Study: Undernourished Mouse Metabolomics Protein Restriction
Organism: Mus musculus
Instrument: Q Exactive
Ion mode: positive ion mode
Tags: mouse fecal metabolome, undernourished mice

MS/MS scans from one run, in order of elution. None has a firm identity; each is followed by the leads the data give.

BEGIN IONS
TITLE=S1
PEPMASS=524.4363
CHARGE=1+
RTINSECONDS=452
69.071 17 C5H9+
81.071 22 C6H9+
95.087 20 C7H11+
104.108 12
109.102 16 C8H13+
149.098 76 C10H13O+
165.093 100 C10H13O2+
205.125 15 C13H17O2+
425.345 64 C29H45O2+
443.357 33 C29H47O3+
END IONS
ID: C31H58NO5+; most likely C31H54O5 as [M+NH4]+. No structure assigned. (p = 0.79)

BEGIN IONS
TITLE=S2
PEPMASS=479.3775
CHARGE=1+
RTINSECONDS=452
55.055 10 C4H7+
67.055 11 C5H7+
69.071 23 C5H9+
81.071 26 C6H9+
95.087 23 C7H11+
109.102 14 C8H13+
149.098 22 C10H13O+
165.093 100 C10H13O2+
205.124 17 C13H17O2+
425.346 27 C29H45O2+
END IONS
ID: Tentatively Cc1c(C)c2c(c(C)c1O)CCC(C)(CCCC(C)CCCC(C)(O)CCC(O)C(C)(C)O)O2 or a related isomer (C29H50O5, [M+H]+). (p = 0.51).
Ranked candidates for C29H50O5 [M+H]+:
- Cc1c(C)c2c(c(C)c1O)CCC(C)(CCCC(C)CCCC(C)(O)CCC(O)C(C)(C)O)O2 0.12
- CCC(O)C(O)CCC(C)(O)CCCC(C)CCCC1(C)CCc2c(C)c(O)c(C)c(C)c2O1 0.06
- Cc1c(C)c2c(c(C)c1O)CCC(C)(CCCC(CO)CCCC(CO)CCCC(C)CO)O2 0.04
- other 0.78

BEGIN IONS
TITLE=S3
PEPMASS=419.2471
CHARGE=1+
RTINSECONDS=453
67.055 9 C5H7+
71.086 15 C5H11+
81.071 20 C6H9+
93.071 11 C7H9+
95.086 21 C7H11+
123.118 10 C9H15+
149.025 13 C8H5O3+
154.064 11
197.083 100 C10H13O4+
401.235 11 C24H33O5+
END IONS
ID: C24H35O6+; most likely C24H34O6 as [M+H]+. No structure assigned. (p = 0.86).
Ranked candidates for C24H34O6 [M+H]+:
- COC1=C(OC)C(=O)C(CC=C(C)CCC=C(C)CCCC(C)C(=O)O)=C(C)C1=O (in silico) 0.11
- other 0.89

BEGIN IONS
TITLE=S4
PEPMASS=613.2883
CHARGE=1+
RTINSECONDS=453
126.023 69 C2H8NO3S+
159.118 17 C12H15+
209.134 28
227.145 15 C16H19O+
319.245 21
337.255 32
462.272 100
480.282 54
498.293 41 C23H48NO6S2+
516.306 15 C26H46NO7S+
END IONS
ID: Tentatively 3-Sulfocholyltaurine, CC(CCC(=O)NCCS(=O)(=O)O)C1CCC2C3C(O)CC4CC(OS(=O)(=O)O)CCC4(C)C3CC(O)C12C or a related isomer (C26H45NO10S2, [M+NH4]+). (p = 0.52).
Ranked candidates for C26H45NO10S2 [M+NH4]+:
- 3-Sulfocholyltaurine, CC(CCC(=O)NCCS(=O)(=O)O)C1CCC2C3C(O)CC4CC(OS(=O)(=O)O)CCC4(C)C3CC(O)C12C 0.26
- CC(CCC(=O)NCCS(=O)(=O)O)C1CCC2C3C(OS(=O)(=O)O)CC4CC(O)CCC4(C)C3CC(O)C12C 0.16
- other 0.58

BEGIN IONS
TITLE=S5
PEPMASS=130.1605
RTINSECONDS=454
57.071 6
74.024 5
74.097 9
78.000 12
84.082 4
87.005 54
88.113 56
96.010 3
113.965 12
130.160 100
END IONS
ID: The ion is C8H20N+.

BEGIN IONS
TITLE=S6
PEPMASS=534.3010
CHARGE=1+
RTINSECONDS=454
60.082 4
71.074 3
86.097 25 C5H12N+
104.108 100 C5H14NO+
162.957 2
184.075 2
475.226 22 C21H41KO7P+
534.300 15 C24H50KNO7P+ (precursor)
END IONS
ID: Probably LPC 16:0, C24H50NO7P, as [M+K]+. (p = 0.82)

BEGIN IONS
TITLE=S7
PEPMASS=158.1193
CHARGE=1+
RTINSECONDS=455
56.050 42 C3H6N+
69.071 20 C5H9+
70.066 9 C4H8N+
83.086 3
86.097 44 C5H12N+
102.056 23 C4H8NO2+
102.092 3
112.113 100 C7H14N+
130.124 7 C7H16NO+
158.119 17 C8H16NO2+ (precursor)
END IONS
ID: C8H16NO2+; most likely C8H15NO2 as [M+H]+. No structure assigned. Likely class: Carboxylic acids and derivatives. (p = 0.87).
Ranked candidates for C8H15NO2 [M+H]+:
- 2-(ethenylamino)-4-methylpentanoic acid, C=CNC(CC(C)C)C(=O)O 0.13
- 2-methyl-4-(2-methylpropyl)-1,3-oxazolidin-5-one, CC(C)CC1NC(C)OC1=O 0.04
- other 0.83

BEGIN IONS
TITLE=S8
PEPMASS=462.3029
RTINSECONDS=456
67.055 51 C5H7+
69.071 29 C5H9+
81.071 48 C6H9+
95.086 42 C7H11+
149.097 48 C10H13O+
165.093 54 C10H13O2+
290.286 55 C20H36N+
308.298 66 C20H38NO+
444.291 54 C23H43NO5P+
462.302 100 C23H45NO6P+ (precursor)
END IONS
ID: Probably LPE O-18:3, C23H44NO6P, as [M+H]+. (p = 0.81)

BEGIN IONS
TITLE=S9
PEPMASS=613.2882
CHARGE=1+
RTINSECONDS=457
126.023 69 C2H8NO3S+
208.066 16 C7H14NO4S+
209.135 20
227.146 20 C16H19O+
319.245 23
337.255 37
462.271 100
480.282 61
498.292 48 C23H48NO6S2+
516.303 17 C26H46NO7S+
END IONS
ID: Tentatively 3-Sulfocholyltaurine, CC(CCC(=O)NCCS(=O)(=O)O)C1CCC2C3C(O)CC4CC(OS(=O)(=O)O)CCC4(C)C3CC(O)C12C or a related isomer (C26H45NO10S2, [M+NH4]+). Likely class: Steroids and steroid derivatives. (p = 0.52).
Ranked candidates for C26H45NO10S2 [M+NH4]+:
- 3-Sulfocholyltaurine, CC(CCC(=O)NCCS(=O)(=O)O)C1CCC2C3C(O)CC4CC(OS(=O)(=O)O)CCC4(C)C3CC(O)C12C 0.26
- CC(CCC(=O)NCCS(=O)(=O)O)C1CCC2C3C(OS(=O)(=O)O)CC4CC(O)CCC4(C)C3CC(O)C12C 0.16
- other 0.58

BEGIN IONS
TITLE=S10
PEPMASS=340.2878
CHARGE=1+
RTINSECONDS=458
55.055 12 C4H7+
57.071 16 C4H9+
67.055 11 C5H7+
69.071 9 C5H9+
81.071 16 C6H9+
107.086 10 C8H11+
151.113 13 C10H15O+
179.144 12 C12H19O+
277.219 100 C18H29O2+
295.230 9 C18H31O3+
END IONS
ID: C20H38NO3+; most likely C20H34O3 as [M+NH4]+. No structure assigned. (p = 0.88).
Ranked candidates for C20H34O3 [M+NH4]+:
- ethyl 9-(5-pentylfuran-2-yl)nonanoate, CCCCCc1ccc(CCCCCCCCC(=O)OCC)o1 0.30
- 11-(5-pentylfuran-2-yl)undecanoic acid, CCCCCc1ccc(CCCCCCCCCCC(=O)O)o1 0.04
- other 0.66

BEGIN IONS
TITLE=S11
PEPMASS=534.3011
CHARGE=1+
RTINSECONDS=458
60.081 4 C3H10N+
71.074 4
86.097 23 C5H12N+
104.108 100 C5H14NO+
184.075 4
475.227 25 C21H41KO7P+
534.299 18 C24H50KNO7P+ (precursor)
END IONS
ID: Probably LPC 16:0, C24H50NO7P, as [M+K]+. (p = 0.82)

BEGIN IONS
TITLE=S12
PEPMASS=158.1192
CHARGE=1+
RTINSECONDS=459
56.050 46 C3H6N+
69.071 22 C5H9+
70.066 9 C4H8N+
83.086 2
86.097 41 C5H12N+
102.056 24 C4H8NO2+
102.092 2
112.113 100 C7H14N+
130.124 7 C7H16NO+
158.119 15 C8H16NO2+ (precursor)
END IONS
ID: C8H16NO2+; most likely C8H15NO2 as [M+H]+. No structure assigned. Likely class: Carboxylic acids and derivatives. (p = 0.87).
Ranked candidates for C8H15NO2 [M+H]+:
- 2-(ethenylamino)-4-methylpentanoic acid, C=CNC(CC(C)C)C(=O)O 0.13
- 2-methyl-4-(2-methylpropyl)-1,3-oxazolidin-5-one, CC(C)CC1NC(C)OC1=O 0.04
- other 0.83

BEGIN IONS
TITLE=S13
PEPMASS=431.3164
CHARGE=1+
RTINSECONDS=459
60.045 47 C2H6NO+
81.071 17 C6H9+
106.051 94 C3H8NO3+
116.035 39 C4H6NO3+
145.062 100 C5H9N2O3+
151.041 56 C8H7O3+
298.276 36 C18H36NO2+
326.272 82 C19H36NO3+
395.293 18 C22H39N2O4+
413.304 56 C22H41N2O5+
END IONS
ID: C22H43N2O6+; most likely C22H42N2O6 as [M+H]+. No structure assigned. This scan alone may not settle the call. (p = 0.92).
Ranked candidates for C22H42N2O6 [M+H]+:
- N-3-hydroxy-13-methyl-hexadecanoyl glycyl-serine, CC(C)CCCCCCCCCCCC(O)CC(=O)NCC(=O)NC(CO)C(=O)O 0.19
- CCCCCCCCCCCCCCC(O)CC(=O)NCC(=O)NC(CO)C(=O)O (in silico) 0.04
- other 0.77

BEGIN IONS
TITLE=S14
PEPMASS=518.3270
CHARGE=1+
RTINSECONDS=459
57.071 5 C4H9+
67.055 5 C5H7+
70.066 6 C4H8N+
86.097 20 C5H12N+
95.086 7 C7H11+
104.108 100 C5H14NO+
146.983 12 C2H5NaO4P+
313.277 9 C19H37O3+
459.252 40 C21H41NaO7P+
518.328 33 C24H50NNaO7P+ (precursor)
END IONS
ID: Probably LPC 16:0, C24H50NO7P, as [M+Na]+. (p = 0.71)

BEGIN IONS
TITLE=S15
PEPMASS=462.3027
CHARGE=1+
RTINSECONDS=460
67.055 30 C5H7+
69.070 24 C5H9+
81.071 44 C6H9+
95.086 31 C7H11+
149.098 31 C10H13O+
165.093 54 C10H13O2+
290.287 49 C20H36N+
308.298 63 C20H38NO+
444.292 59 C23H43NO5P+
462.302 100 C23H45NO6P+ (precursor)
END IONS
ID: Probably LPE O-18:3, C23H44NO6P, as [M+H]+. (p = 0.81)

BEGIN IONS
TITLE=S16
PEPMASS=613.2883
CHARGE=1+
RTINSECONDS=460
126.023 65 C2H8NO3S+
199.150 14 C15H19+
209.134 19
227.145 13 C16H19O+
319.245 17
337.256 29
462.272 100
480.282 52
498.292 36 C23H48NO6S2+
516.303 14 C26H46NO7S+
END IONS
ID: Tentatively 3-Sulfocholyltaurine, CC(CCC(=O)NCCS(=O)(=O)O)C1CCC2C3C(O)CC4CC(OS(=O)(=O)O)CCC4(C)C3CC(O)C12C or a related isomer (C26H45NO10S2, [M+NH4]+). (p = 0.52).
Ranked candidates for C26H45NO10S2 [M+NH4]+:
- 3-Sulfocholyltaurine, CC(CCC(=O)NCCS(=O)(=O)O)C1CCC2C3C(O)CC4CC(OS(=O)(=O)O)CCC4(C)C3CC(O)C12C 0.26
- CC(CCC(=O)NCCS(=O)(=O)O)C1CCC2C3C(OS(=O)(=O)O)CC4CC(O)CCC4(C)C3CC(O)C12C 0.16
- other 0.58

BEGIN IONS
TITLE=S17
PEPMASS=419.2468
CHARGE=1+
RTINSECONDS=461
57.071 21 C4H9+
67.055 11 C5H7+
71.086 39 C5H11+
81.071 20 C6H9+
85.102 20 C6H13+
93.071 13 C7H9+
95.086 20 C7H11+
149.025 27 C8H5O3+
154.064 11
197.083 100 C10H13O4+
END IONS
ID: Tentative composition C24H35O6+. (p = 0.71)

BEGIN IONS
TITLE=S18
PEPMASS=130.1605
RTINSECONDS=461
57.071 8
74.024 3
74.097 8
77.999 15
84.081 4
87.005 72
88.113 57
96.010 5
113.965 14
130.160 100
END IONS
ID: The ion is C8H20N+.

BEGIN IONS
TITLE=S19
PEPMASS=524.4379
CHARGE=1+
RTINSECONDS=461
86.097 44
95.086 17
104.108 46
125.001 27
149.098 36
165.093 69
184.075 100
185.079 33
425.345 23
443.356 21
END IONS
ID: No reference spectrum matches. No confident formula. Low-mass fragments fit 104.108 C5H14NO+, 95.086 C7H11+, 86.097 C5H12N+. Often a marker: 104.108 (choline); isomers are possible.

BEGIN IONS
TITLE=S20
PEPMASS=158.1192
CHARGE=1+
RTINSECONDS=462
56.050 45 C3H6N+
69.071 25 C5H9+
70.066 9 C4H8N+
83.086 3
86.097 43 C5H12N+
102.056 25 C4H8NO2+
102.093 2
112.113 100 C7H14N+
130.124 7 C7H16NO+
158.119 17 C8H16NO2+ (precursor)
END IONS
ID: C8H16NO2+; most likely C8H15NO2 as [M+H]+. No structure assigned. (p = 0.87).
Ranked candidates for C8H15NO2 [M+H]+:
- 2-(ethenylamino)-4-methylpentanoic acid, C=CNC(CC(C)C)C(=O)O 0.13
- 2-methyl-4-(2-methylpropyl)-1,3-oxazolidin-5-one, CC(C)CC1NC(C)OC1=O 0.04
- other 0.83

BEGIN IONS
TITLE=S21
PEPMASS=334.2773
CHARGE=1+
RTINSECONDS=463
85.066 22 C5H9O+
135.118 21 C10H15+
145.102 17 C11H13+
147.118 18 C11H15+
159.118 16 C12H15+
255.213 20 C19H27+
281.229 66 C21H29+
299.239 100 C21H31O+
317.251 36 C21H33O2+
334.277 51 C21H36NO2+ (precursor)
END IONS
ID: The ion is C21H36NO2+. Likely class: Steroids and steroid derivatives. This scan alone may not settle the call. (p = 0.98)

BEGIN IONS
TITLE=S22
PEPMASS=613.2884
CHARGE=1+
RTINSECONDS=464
126.023 70 C2H8NO3S+
208.066 15 C7H14NO4S+
209.134 22
227.145 16 C16H19O+
319.245 23
337.255 35
462.272 100
480.282 63
498.293 37 C23H48NO6S2+
516.304 19 C26H46NO7S+
END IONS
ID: Tentatively 3-Sulfocholyltaurine, CC(CCC(=O)NCCS(=O)(=O)O)C1CCC2C3C(O)CC4CC(OS(=O)(=O)O)CCC4(C)C3CC(O)C12C or a related isomer (C26H45NO10S2, [M+NH4]+). (p = 0.52).
Ranked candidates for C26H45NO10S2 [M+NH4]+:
- 3-Sulfocholyltaurine, CC(CCC(=O)NCCS(=O)(=O)O)C1CCC2C3C(O)CC4CC(OS(=O)(=O)O)CCC4(C)C3CC(O)C12C 0.26
- CC(CCC(=O)NCCS(=O)(=O)O)C1CCC2C3C(OS(=O)(=O)O)CC4CC(O)CCC4(C)C3CC(O)C12C 0.16
- other 0.58

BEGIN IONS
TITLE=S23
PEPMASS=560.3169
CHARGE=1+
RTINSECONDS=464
60.082 5 C3H10N+
71.074 3
86.097 23 C5H12N+
104.108 100 C5H14NO+
501.242 26 C23H43KO7P+
560.316 18 C26H52KNO7P+ (precursor)
END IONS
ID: Probably LPC 18:1, C26H52NO7P, as [M+K]+. (p = 0.89)

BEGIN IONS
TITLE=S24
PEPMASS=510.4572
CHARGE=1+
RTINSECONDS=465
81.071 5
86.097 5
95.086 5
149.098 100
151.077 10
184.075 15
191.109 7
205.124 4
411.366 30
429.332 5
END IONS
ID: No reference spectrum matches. Tentative formulas, best first: C31H60NO4+ 0.41. Low-mass fragments fit 95.086 C7H11+, 86.097 C5H12N+.

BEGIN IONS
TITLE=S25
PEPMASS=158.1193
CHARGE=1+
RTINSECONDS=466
56.050 45 C3H6N+
69.071 20 C5H9+
70.066 10 C4H8N+
83.086 2
86.097 40 C5H12N+
102.056 22 C4H8NO2+
102.092 2
112.113 100 C7H14N+
130.124 6 C7H16NO+
158.119 16 C8H16NO2+ (precursor)
END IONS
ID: C8H16NO2+; most likely C8H15NO2 as [M+H]+. No structure assigned. (p = 0.87).
Ranked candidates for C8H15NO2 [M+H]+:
- 2-(ethenylamino)-4-methylpentanoic acid, C=CNC(CC(C)C)C(=O)O 0.13
- 2-methyl-4-(2-methylpropyl)-1,3-oxazolidin-5-one, CC(C)CC1NC(C)OC1=O 0.04
- other 0.83

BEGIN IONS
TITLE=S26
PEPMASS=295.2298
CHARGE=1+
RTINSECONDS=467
55.055 23 C4H7+
67.055 35 C5H7+
69.071 33 C5H9+
79.055 24 C6H7+
81.034 50 C5H5O+
81.071 33 C6H9+
93.071 26 C7H9+
95.050 34 C6H7O+
151.113 23 C10H15O+
277.219 100 C18H29O2+
END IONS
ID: The ion is C18H31O3+. This scan alone may not settle the call. (p = 0.98)

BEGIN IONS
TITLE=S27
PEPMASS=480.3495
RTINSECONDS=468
60.082 17 C3H10N+
71.074 10
86.097 73 C5H12N+
98.985 6 H4O4P+
104.108 85 C5H14NO+
125.001 51 C2H6O4P+
181.028 12 C5H10O5P+
184.075 29 C5H15NO4P+
240.102 7 C8H19NO5P+
480.349 100 C24H51NO6P+ (precursor)
END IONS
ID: C24H51NO6P+; most likely C24H50NO6P as [M+H]+. No structure assigned. This scan alone may not settle the call. (p = 0.90)

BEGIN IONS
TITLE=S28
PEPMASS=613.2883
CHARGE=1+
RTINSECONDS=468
126.023 60 C2H8NO3S+
199.149 13 C15H19+
209.134 19
227.145 20 C16H19O+
319.245 18
337.255 38
462.272 100
480.282 49
498.293 41 C23H48NO6S2+
516.302 17 C26H46NO7S+
END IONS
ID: Tentatively 3-Sulfocholyltaurine, CC(CCC(=O)NCCS(=O)(=O)O)C1CCC2C3C(O)CC4CC(OS(=O)(=O)O)CCC4(C)C3CC(O)C12C or a related isomer (C26H45NO10S2, [M+NH4]+). (p = 0.52).
Ranked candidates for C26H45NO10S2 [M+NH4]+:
- 3-Sulfocholyltaurine, CC(CCC(=O)NCCS(=O)(=O)O)C1CCC2C3C(O)CC4CC(OS(=O)(=O)O)CCC4(C)C3CC(O)C12C 0.26
- CC(CCC(=O)NCCS(=O)(=O)O)C1CCC2C3C(OS(=O)(=O)O)CC4CC(O)CCC4(C)C3CC(O)C12C 0.16
- other 0.58

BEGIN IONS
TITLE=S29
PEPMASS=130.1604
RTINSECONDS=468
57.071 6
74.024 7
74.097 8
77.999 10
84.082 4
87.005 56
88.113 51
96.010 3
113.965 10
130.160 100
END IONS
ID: The ion is C8H20N+.

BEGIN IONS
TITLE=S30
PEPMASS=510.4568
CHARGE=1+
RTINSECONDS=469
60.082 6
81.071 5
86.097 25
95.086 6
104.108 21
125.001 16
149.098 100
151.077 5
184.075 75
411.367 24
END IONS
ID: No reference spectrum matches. No confident formula. Low-mass fragments fit 104.108 C5H14NO+, 95.086 C7H11+, 86.097 C5H12N+, 81.071 C6H9+, 60.082 C3H10N+. Often a marker: 104.108 (choline); isomers are possible.
